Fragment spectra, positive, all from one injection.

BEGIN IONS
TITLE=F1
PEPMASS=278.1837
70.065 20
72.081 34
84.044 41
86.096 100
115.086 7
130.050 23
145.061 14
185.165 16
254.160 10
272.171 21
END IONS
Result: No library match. No formula scored well. By mass alone: 145.061 C5H9N2O3+, 115.086 C5H11N2O+, 86.096 C5H12N+, 84.044 C4H6NO+, 72.081 C4H10N+, 70.065 C4H8N+. Retention 172 s.

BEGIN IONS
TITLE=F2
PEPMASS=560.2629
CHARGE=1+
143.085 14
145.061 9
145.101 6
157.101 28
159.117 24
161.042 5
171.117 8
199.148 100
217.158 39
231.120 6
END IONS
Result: Tentative composition C25H42N3O9S+. (p = 0.66). Retention 218 s.
Peak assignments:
  m/z 143.085 C11H11+
  m/z 145.061 C5H9N2O3+
  m/z 145.101 C11H13+
  m/z 157.101 C12H13+
  m/z 159.117 C12H15+
  m/z 161.042 C10H9S+
  m/z 171.117 C13H15+
  m/z 199.148 C15H19+
  m/z 217.158 C15H21O+
  m/z 231.120 C15H19S+

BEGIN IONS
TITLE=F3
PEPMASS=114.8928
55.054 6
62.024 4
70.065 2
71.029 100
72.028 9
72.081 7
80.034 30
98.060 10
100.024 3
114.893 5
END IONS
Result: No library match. No formula scored well. Retention 53 s.

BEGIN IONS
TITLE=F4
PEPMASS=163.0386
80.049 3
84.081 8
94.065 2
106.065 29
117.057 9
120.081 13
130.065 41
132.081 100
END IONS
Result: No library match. No formula scored well. By mass alone: 84.081 C5H10N+. Retention 127 s.

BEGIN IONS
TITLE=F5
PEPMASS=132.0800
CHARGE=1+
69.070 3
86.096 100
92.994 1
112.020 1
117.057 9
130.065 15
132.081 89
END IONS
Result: Ion formula C9H10N+; adduct and structure open. Retention 74 s.

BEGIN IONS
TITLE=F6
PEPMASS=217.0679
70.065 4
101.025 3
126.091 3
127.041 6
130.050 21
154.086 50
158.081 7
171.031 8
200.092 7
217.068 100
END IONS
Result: Tentative composition C7H14NaO6+. This spectrum alone may not be enough to confirm it. Retention 70 s.

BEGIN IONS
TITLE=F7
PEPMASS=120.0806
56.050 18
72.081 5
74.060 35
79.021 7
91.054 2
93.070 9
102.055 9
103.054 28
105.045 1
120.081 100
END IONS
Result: Ion formula C8H10N+; adduct and structure open. This scan alone may not settle the call. Retention 134 s.

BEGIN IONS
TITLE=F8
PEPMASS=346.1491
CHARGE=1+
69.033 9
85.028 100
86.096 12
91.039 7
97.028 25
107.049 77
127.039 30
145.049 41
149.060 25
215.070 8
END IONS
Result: [M+NH4]+ of C15H20O8; a weak lead is O=C(O)CCc1ccc(OC2OC(CO)C(O)C(O)C2O)cc1 or something close to it. (p = 0.57). Retention 211 s.
Peak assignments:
  m/z 69.033 C4H5O+
  m/z 85.028 C4H5O2+
  m/z 91.039 C3H7O3+
  m/z 97.028 C5H5O2+
  m/z 107.049 C7H7O+
  m/z 127.039 C6H7O3+
  m/z 145.049 C6H9O4+
  m/z 149.060 C9H9O2+
  m/z 215.070 C13H11O3+
Possible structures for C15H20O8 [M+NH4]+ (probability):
  O=C(O)CCc1ccc(OC2OC(CO)C(O)C(O)C2O)cc1 57%
  COC(=O)Cc1ccc(OC2OC(CO)C(O)C(O)C2O)cc1 11%
  Dihydromelilotoside, O=C(O)CCc1ccccc1OC1OC(CO)C(O)C(O)C1O 4%
  not listed 28%

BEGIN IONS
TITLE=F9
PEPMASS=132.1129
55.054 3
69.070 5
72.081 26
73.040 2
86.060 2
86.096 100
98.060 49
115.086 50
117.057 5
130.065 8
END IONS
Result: Ion formula C5H14N3O+; adduct and structure open. Retention 55 s.

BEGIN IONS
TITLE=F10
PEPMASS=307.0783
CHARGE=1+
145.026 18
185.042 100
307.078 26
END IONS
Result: Tentative composition C13H16NaO7+. (p = 0.66). Retention 244 s.
Peak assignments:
  m/z 145.026 C7H6NaO2+
  m/z 185.042 C6H10NaO5+
  m/z 307.078 C13H16NaO7+ precursor
Possible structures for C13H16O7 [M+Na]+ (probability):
  Benzoyl-beta-D-glucoside, O=C(OC1OC(CO)C(O)C(O)C1O)c1ccccc1 13%
  Helicin, O=Cc1ccccc1OC1OC(CO)C(O)C(O)C1O 6%
  not listed 81%

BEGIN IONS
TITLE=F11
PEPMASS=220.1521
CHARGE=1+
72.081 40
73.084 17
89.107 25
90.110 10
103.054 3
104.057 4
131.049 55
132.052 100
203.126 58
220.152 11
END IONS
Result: Ion formula C13H19N2O+; adduct and structure open. The selected precursor is its M+1 isotope peak. Retention 224 s.

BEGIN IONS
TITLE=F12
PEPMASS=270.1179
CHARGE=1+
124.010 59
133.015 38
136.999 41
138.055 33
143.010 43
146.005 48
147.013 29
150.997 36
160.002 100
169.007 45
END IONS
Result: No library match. No formula scored well. By mass alone: 138.055 C7H8NO2+. Retention 72 s.

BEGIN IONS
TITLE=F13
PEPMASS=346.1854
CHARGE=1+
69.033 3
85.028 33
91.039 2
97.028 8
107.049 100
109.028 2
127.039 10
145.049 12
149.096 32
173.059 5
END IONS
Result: [M+NH4]+ of C16H24O7; probably Rhododendrin, CC(CCc1ccc(O)cc1)OC1OC(CO)C(O)C(O)C1O or a near isomer. Class: Fatty Acyls. (p = 0.70). Retention 236 s.
Peak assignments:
  m/z 85.028 C4H5O2+
  m/z 97.028 C5H5O2+
  m/z 107.049 C7H7O+
  m/z 127.039 C6H7O3+
  m/z 145.049 C6H9O4+
  m/z 149.096 C10H13O+
  m/z 173.059 C11H9O2+
Possible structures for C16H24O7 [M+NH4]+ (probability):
  Rhododendrin, CC(CCc1ccc(O)cc1)OC1OC(CO)C(O)C(O)C1O 70%
  CC(O)CCc1ccc(OC2OC(CO)C(O)C(O)C2O)cc1 6%
  not listed 24%

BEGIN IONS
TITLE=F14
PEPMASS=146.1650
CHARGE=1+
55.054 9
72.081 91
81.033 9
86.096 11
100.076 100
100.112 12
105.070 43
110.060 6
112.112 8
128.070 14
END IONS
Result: Tentatively spermidine, NCCCCNCCCN (C7H19N3, [M+H]+). Much of the strong signal is not assigned to this ion. Retention 198 s.

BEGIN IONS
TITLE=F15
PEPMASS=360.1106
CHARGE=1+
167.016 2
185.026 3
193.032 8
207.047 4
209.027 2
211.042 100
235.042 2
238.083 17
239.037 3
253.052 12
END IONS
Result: Likely calcium adduct ion: CaC17H22NO5+. (p = 0.52). Retention 218 s.

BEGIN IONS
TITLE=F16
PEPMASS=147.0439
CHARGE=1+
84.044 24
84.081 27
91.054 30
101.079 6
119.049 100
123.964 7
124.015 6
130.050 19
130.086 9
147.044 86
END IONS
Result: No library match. No formula scored well. Neutral losses: CO to 119.049. By mass alone: 91.054 C7H7+, 84.081 C5H10N+, 84.044 C4H6NO+. Retention 221 s.

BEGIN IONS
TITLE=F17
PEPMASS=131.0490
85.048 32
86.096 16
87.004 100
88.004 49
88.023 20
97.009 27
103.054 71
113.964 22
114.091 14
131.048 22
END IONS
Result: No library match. No formula scored well. Neutral losses: CO to 103.054. By mass alone: 103.054 C8H7+. Retention 206 s.

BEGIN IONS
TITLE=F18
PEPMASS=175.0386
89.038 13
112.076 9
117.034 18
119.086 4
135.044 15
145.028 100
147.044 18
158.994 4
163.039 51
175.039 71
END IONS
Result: [M+H-H2O]+ of C10H8O4; a weak lead is Methylenedioxycinnamic acid, O=C(O)C=Cc1ccc2c(c1)OCO2 or something close to it. (p = 0.63). Retention 239 s.
Peak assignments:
  m/z 89.038 C7H5+ (loss of C3H2O3)
  m/z 117.034 C8H5O+ (loss of C2H2O2)
  m/z 145.028 C9H5O2+ (loss of CH2O)
  m/z 147.044 C9H7O2+ (loss of CO)
  m/z 175.039 C10H7O3+ precursor
Possible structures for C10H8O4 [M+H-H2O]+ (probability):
  Methylenedioxycinnamic acid, O=C(O)C=Cc1ccc2c(c1)OCO2 33%
  7,8-dihydro-[1,3]dioxolo[4,5-g]isochromen-5-one, O=C1OCCc2cc3c(cc21)OCO3 6%
  6-ethenyl-1,3-benzodioxole-5-carboxylic acid, C=Cc1cc2c(cc1C(=O)O)OCO2 5%
  6H-[1,3]dioxolo[4,5-g]chromen-6-ol, OC1C=Cc2cc3c(cc2O1)OCO3 4%
  not listed 52%

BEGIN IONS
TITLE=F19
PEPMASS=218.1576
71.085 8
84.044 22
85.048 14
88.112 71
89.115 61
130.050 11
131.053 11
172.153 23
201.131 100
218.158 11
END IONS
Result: Ion formula C10H21N2O3+; adduct and structure open. The selected precursor is its M+1 isotope peak. Retention 221 s.

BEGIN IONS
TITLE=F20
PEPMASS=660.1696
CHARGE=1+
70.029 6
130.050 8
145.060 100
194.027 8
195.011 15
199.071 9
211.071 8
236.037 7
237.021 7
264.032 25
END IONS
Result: Ion C26H34N3O15S+, likely [M+H]+ of C26H33N3O15S; structure open. Class: Carboxylic acids and derivatives. (p = 0.89). Retention 222 s.
Peak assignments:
  m/z 70.029 C3H4NO+
  m/z 130.050 C5H8NO3+
  m/z 145.060 C5H9N2O3+
  m/z 194.027 C9H8NO2S+
  m/z 195.011 C9H7O3S+
  m/z 199.071 C8H11N2O4+
  m/z 211.071 C9H11N2O4+
  m/z 236.037 C11H10NO3S+
  m/z 237.021 C11H9O4S+
  m/z 264.032 C12H10NO4S+

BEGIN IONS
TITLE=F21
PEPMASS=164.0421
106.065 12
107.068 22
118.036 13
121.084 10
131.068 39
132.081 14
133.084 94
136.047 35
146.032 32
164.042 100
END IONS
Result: Ion formula C9H7O3+; adduct and structure open. The selected precursor is its M+1 isotope peak. Retention 251 s.

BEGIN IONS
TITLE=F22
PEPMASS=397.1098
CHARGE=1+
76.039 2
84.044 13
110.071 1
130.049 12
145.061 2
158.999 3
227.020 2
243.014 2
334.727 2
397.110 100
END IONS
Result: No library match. No formula scored well. By mass alone: 145.061 C5H9N2O3+, 130.049 C5H8NO3+, 110.071 C5H8N3+, 84.044 C4H6NO+, 76.039 C2H6NO2+. Retention 204 s.

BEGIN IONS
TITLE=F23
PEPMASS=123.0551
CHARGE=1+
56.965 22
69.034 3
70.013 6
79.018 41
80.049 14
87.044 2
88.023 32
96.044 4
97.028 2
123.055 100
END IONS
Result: Ion C6H7N2O+, likely [M+H]+ of C6H6N2O; structure open. Retention 55 s.

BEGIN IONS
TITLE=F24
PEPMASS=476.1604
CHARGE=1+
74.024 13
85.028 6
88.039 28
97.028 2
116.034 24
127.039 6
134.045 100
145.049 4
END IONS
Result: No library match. No formula scored well. By mass alone: 127.039 C6H7O3+, 116.034 C4H6NO3+, 88.039 C3H6NO2+, 85.028 C4H5O2+, 74.024 C2H4NO2+. Retention 55 s.

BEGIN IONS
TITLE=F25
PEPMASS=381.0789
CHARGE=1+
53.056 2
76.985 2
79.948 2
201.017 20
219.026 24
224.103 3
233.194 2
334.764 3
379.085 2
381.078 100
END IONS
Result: Tentative composition C15H18NaO10+. This scan alone may not settle the call. (p = 0.89). Retention 53 s.
Peak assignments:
  m/z 201.017 C9H6NaO4+
  m/z 219.026 C9H8NaO5+
  m/z 381.078 C15H18NaO10+ precursor

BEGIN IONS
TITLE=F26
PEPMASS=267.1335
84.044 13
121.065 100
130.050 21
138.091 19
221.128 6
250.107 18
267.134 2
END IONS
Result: [M+H]+ of C13H18N2O4, probably gamma-glutamyltyramine, NC(CCC(=O)NCCc1ccc(O)cc1)C(=O)O. Class: Carboxylic acids and derivatives. (p = 0.72). Retention 169 s.
Peak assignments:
  m/z 84.044 C4H6NO+
  m/z 121.065 C8H9O+ (piece *CCc1ccc(O)cc1)
  m/z 130.050 C5H8NO3+ (piece *C(=O)CCC(N)C(=O)O)
  m/z 138.091 C8H12NO+ (piece *NCCc1ccc(O)cc1)
  m/z 221.128 C12H17N2O2+ (loss of CH2O2)
  m/z 250.107 C13H16NO4+ (loss of NH3)
  m/z 267.134 C13H19N2O4+ precursor
Possible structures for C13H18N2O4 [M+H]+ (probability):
  gamma-glutamyltyramine, NC(CCC(=O)NCCc1ccc(O)cc1)C(=O)O 72%
  NC(=O)CCC(NCCc1ccc(O)cc1)C(=O)O 3%
  not listed 25%

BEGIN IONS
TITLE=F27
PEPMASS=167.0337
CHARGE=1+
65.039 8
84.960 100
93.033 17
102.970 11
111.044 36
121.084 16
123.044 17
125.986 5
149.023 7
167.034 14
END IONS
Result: Ion formula C8H7O4+; adduct and structure open. Much of the strong signal is not assigned to this ion. Retention 255 s.

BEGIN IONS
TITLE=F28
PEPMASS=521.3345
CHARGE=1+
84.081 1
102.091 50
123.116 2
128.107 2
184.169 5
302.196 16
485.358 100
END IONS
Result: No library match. No formula scored well. Neutral losses: HCl to 485.358. By mass alone: 102.091 C5H12NO+. Retention 185 s.

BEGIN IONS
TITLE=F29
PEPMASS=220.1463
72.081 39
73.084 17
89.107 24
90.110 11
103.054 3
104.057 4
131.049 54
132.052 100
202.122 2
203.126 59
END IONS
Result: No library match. No formula scored well. By mass alone: 89.107 C4H13N2+, 72.081 C4H10N+. Retention 217 s.

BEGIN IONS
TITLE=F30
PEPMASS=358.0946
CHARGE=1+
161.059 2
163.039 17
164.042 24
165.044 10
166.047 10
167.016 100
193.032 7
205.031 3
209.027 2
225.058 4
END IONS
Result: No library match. Formula candidates: C15H20NO7S+ (score 0.18, explains 71%). Retention 231 s.

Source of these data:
Organism or sample type: Nicotiana benthamiana
Instrument: Q Exactive
Sample metadata: genotype: transient expression of PmSPS1 and CYP719A26
Study: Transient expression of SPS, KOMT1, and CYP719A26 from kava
